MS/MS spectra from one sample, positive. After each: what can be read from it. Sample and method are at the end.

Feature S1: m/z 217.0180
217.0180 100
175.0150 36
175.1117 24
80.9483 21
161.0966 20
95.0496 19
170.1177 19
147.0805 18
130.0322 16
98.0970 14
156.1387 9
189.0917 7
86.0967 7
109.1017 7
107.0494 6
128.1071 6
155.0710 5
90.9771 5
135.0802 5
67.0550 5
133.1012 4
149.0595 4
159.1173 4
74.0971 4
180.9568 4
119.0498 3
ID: By mass alone: 107.0494 C7H7O+, 95.0496 C6H7O+, 67.0550 C5H7+. Retention 2.3 min.

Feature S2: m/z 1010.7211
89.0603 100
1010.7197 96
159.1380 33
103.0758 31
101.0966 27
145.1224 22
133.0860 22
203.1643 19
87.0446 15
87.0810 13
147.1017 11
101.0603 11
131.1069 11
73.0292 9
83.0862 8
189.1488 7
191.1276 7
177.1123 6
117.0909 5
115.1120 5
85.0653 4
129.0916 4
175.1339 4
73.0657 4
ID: By mass alone: 147.1017 C7H15O3+, 145.1224 C8H17O2+, 133.0860 C6H13O3+, 131.1069 C7H15O2+, 115.1120 C7H15O+, 103.0758 C5H11O2+, 101.0966 C6H13O+, 101.0603 C5H9O2+, 89.0603 C4H9O2+, 87.0810 C5H11O+, 87.0446 C4H7O2+, 83.0862 C6H11+, 73.0292 C3H5O2+. Possible markers: 133.0860 (polyethylene glycol unit), 89.0603 (polyethylene glycol unit). Retention 2.3 min.

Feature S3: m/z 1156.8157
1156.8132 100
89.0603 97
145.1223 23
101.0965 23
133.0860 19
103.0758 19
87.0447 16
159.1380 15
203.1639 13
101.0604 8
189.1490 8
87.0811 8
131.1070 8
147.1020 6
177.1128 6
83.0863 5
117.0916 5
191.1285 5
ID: By mass alone: 147.1020 C7H15O3+, 133.0860 C6H13O3+, 131.1070 C7H15O2+, 117.0916 C6H13O2+, 103.0758 C5H11O2+, 101.0965 C6H13O+, 101.0604 C5H9O2+, 89.0603 C4H9O2+, 87.0811 C5H11O+, 87.0447 C4H7O2+, 83.0863 C6H11+. Possible markers: 133.0860 (polyethylene glycol unit), 89.0603 (polyethylene glycol unit). Retention 2.3 min.

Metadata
Sample origin: Homo sapiens
MS platform: Q-Exactive MS
Study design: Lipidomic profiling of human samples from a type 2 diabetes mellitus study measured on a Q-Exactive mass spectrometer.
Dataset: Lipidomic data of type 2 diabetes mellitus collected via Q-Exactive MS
